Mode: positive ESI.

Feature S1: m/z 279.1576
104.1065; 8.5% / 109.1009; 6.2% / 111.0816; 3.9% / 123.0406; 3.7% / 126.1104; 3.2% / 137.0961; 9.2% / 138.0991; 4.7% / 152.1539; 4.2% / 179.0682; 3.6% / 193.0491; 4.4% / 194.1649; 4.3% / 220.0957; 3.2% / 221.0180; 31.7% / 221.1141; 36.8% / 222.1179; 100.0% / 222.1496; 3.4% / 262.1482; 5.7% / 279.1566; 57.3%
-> Low-mass fragments fit 137.0961 C9H13O+, 109.1009 C8H13+, 104.1065 C5H14NO+. Retention 3.8 min.

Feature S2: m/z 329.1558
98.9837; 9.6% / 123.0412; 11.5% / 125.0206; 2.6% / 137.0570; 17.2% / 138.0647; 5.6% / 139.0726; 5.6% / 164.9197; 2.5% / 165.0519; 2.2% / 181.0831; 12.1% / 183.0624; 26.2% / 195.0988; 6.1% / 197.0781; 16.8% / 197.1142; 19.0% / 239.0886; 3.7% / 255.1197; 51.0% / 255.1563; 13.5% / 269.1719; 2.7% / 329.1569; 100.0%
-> Unassigned. Retention 3.8 min.

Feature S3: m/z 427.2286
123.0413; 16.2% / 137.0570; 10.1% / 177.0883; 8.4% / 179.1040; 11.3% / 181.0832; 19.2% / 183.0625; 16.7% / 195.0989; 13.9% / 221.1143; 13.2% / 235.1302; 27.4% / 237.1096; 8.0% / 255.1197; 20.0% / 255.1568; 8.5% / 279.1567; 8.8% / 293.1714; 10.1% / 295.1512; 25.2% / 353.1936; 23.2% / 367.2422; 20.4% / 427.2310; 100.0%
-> Not annotated. Retention 3.8 min.

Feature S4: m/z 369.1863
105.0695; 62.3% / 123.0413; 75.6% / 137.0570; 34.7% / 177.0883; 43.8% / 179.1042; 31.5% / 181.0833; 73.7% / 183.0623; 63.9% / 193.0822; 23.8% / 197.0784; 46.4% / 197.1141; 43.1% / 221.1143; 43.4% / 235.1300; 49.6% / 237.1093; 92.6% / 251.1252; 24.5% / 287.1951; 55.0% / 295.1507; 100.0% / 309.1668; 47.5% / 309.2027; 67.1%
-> Low-mass fragments fit 105.0695 C8H9+. Retention 3.8 min.

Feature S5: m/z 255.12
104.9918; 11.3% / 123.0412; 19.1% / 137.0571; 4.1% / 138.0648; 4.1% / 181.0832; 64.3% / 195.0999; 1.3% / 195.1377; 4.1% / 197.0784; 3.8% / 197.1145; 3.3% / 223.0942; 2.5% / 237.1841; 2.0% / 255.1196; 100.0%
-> No confident match or formula. Retention 3.8 min.

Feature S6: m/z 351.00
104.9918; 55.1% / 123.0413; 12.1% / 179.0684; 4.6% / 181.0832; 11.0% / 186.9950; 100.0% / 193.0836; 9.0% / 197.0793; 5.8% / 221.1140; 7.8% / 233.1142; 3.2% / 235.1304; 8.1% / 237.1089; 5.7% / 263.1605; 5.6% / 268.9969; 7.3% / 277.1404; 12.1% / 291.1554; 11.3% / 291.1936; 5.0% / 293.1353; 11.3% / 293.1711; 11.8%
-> Reads as salt cluster ion (C8H12O8Na5+). (p = 0.66). Retention 3.9 min.

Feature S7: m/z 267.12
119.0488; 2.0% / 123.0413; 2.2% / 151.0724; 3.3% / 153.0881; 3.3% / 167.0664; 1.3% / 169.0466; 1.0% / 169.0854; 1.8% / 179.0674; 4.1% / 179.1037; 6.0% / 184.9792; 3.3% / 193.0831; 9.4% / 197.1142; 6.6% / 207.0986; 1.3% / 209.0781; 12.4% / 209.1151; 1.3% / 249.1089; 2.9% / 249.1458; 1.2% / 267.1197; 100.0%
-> Unassigned. Retention 3.9 min.

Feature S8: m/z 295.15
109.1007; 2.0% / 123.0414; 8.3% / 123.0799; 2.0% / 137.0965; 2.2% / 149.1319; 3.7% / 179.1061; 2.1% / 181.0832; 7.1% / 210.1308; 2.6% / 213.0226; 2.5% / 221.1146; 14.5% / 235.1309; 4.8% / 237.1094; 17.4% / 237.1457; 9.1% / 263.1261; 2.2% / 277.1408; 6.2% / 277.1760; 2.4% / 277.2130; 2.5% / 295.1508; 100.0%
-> Low-mass fragments fit 149.1319 C11H17+, 137.0965 C9H13O+, 109.1007 C8H13+. Retention 3.9 min.

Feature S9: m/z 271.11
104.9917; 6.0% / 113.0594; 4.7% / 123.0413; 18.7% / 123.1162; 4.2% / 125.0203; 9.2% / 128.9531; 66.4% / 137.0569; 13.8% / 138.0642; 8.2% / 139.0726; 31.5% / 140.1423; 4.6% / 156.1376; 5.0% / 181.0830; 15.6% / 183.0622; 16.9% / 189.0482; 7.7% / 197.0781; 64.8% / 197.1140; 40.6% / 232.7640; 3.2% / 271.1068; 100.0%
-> Low-mass fragments fit 140.1423 C9H18N+, 123.1162 C9H15+, 113.0594 C6H9O2+. Retention 3.9 min.

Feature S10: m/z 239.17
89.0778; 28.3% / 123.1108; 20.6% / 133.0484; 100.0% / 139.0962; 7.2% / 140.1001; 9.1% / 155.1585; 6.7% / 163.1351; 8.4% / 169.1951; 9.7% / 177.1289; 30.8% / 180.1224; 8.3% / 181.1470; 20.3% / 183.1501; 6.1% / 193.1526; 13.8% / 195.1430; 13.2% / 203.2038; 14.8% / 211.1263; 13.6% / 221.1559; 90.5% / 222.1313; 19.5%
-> No annotation. Retention 4.1 min.

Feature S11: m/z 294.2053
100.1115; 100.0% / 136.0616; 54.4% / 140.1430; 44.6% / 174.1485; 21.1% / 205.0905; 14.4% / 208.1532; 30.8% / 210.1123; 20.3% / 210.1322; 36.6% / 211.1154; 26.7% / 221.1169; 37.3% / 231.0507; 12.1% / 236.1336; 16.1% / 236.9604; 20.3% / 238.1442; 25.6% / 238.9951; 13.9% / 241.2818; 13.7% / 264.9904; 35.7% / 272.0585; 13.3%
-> Low-mass fragments fit 174.1485 C9H20NO2+, 140.1430 C9H18N+, 100.1115 C6H14N+. Retention 4.3 min.

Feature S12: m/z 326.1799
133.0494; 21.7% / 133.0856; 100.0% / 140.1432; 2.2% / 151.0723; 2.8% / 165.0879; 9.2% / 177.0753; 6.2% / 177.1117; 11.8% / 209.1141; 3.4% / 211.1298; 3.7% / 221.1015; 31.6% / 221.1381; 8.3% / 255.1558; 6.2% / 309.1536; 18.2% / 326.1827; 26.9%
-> Low-mass fragments fit 133.0856 C6H13O3+. Retention 4.5 min.

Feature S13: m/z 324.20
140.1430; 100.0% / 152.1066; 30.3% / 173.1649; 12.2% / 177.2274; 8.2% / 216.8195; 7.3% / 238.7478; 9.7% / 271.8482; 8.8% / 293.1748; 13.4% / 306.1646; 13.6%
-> Low-mass fragments fit 173.1649 C9H21N2O+, 152.1066 C9H14NO+, 140.1430 C9H18N+. Retention 4.6 min.

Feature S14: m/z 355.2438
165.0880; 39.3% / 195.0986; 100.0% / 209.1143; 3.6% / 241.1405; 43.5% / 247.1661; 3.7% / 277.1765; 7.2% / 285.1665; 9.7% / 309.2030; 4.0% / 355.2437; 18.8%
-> Unknown. Retention 4.8 min.

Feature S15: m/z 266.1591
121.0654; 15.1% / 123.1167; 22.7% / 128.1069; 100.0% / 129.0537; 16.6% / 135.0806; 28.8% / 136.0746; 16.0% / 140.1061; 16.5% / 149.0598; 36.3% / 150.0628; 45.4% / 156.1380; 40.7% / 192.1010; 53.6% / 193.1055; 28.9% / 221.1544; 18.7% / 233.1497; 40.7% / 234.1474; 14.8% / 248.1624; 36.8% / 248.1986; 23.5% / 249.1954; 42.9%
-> Low-mass fragments fit 156.1380 C9H18NO+, 135.0806 C9H11O+, 128.1069 C7H14NO+, 123.1167 C9H15+. Retention 4.8 min.

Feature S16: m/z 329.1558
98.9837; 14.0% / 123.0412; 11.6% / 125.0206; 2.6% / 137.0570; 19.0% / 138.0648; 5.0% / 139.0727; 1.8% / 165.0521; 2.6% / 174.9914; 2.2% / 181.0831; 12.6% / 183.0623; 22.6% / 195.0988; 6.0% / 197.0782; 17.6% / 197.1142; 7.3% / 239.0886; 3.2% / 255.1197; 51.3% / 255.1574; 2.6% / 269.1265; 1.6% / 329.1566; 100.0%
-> No annotation. Retention 4.9 min.

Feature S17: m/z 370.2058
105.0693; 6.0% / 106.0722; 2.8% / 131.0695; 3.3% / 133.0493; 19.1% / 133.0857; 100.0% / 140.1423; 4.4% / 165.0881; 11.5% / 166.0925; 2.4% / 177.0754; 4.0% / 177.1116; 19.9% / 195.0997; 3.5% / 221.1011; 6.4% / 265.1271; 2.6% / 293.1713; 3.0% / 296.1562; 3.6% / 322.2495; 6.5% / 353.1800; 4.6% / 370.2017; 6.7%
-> Low-mass fragments fit 133.0857 C6H13O3+, 105.0693 C8H9+. Retention 4.9 min.

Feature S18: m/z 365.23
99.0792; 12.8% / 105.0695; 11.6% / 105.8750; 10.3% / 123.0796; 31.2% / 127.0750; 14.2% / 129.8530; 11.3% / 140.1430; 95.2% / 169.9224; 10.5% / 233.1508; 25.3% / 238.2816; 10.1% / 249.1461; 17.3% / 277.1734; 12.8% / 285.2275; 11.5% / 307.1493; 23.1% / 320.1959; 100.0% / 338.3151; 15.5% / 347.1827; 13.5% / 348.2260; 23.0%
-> Low-mass fragments fit 140.1430 C9H18N+, 127.0750 C7H11O2+, 105.0695 C8H9+. Retention 4.9 min.

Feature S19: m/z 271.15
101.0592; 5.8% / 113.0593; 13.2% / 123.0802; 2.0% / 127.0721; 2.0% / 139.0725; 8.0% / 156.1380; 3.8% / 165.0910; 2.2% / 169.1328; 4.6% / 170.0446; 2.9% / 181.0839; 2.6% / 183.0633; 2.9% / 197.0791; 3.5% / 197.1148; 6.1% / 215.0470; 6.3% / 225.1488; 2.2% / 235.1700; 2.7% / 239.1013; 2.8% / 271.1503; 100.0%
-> No annotation. Retention 5.0 min.

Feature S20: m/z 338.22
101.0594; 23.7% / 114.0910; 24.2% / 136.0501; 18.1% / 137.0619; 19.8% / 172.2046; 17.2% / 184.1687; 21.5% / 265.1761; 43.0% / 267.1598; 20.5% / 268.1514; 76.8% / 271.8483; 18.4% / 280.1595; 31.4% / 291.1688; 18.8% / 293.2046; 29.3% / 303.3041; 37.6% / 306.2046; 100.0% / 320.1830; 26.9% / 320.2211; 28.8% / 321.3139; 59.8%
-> Low-mass fragments fit 172.2046 C11H26N+, 114.0910 C6H12NO+, 101.0594 C5H9O2+. Retention 5.0 min.

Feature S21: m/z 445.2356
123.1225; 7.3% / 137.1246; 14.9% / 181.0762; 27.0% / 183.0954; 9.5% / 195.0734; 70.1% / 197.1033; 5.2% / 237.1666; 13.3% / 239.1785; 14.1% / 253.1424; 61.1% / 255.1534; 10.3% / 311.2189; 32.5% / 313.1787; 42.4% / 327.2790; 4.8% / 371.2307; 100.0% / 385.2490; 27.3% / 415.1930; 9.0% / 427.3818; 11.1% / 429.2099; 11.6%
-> Not annotated. Retention 5.1 min.

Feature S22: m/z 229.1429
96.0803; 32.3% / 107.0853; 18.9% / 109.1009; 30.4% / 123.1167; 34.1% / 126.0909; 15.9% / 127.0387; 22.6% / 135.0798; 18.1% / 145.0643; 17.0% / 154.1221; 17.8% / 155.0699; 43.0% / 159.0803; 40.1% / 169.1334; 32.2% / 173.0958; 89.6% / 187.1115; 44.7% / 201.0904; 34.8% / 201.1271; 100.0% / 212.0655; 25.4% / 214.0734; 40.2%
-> Low-mass fragments fit 169.1334 C9H17N2O+, 155.0699 C8H11O3+, 154.1221 C9H16NO+, 127.0387 C6H7O3+, 123.1167 C9H15+, 109.1009 C8H13+, 107.0853 C8H11+, 96.0803 C6H10N+. Retention 5.2 min.

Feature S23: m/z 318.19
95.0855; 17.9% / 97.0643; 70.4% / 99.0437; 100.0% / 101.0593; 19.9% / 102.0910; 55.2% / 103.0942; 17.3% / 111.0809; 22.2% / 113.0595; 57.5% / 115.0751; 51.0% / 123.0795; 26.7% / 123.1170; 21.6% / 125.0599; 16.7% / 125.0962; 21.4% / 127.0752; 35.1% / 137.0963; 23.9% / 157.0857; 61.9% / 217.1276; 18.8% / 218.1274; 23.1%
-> Low-mass fragments fit 157.0857 C8H13O3+, 137.0963 C9H13O+, 127.0752 C7H11O2+, 125.0962 C8H13O+, 125.0599 C7H9O2+, 123.1170 C9H15+, 115.0751 C6H11O2+, 113.0595 C6H9O2+, 111.0809 C7H11O+, 102.0910 C5H12NO+, 95.0855 C7H11+. Retention 5.3 min.

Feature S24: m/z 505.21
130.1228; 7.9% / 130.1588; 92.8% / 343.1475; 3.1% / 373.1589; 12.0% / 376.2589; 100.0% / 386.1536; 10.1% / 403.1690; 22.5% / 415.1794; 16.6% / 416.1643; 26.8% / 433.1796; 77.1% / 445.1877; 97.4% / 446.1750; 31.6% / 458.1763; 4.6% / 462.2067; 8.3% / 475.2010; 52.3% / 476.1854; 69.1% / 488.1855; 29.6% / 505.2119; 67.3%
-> Low-mass fragments fit 130.1588 C8H20N+, 130.1228 C7H16NO+. Retention 5.4 min.

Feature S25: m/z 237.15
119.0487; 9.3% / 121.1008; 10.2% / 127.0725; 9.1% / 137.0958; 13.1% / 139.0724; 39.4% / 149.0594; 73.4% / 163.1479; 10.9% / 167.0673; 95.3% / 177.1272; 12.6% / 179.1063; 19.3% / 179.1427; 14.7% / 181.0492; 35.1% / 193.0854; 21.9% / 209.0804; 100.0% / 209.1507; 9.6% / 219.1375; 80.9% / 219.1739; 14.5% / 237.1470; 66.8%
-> Low-mass fragments fit 163.1479 C12H19+, 137.0958 C9H13O+, 121.1008 C9H13+. Retention 5.4 min.

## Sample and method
Organism or sample type: Homo sapiens
Mass spectrometer: LTQ Orbitrap Velos
Extract: MPLEx chloroform phase (lipids)
Method: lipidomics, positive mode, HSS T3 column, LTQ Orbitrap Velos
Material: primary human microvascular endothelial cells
Time: 24 h
Treatment: mock infection
Title: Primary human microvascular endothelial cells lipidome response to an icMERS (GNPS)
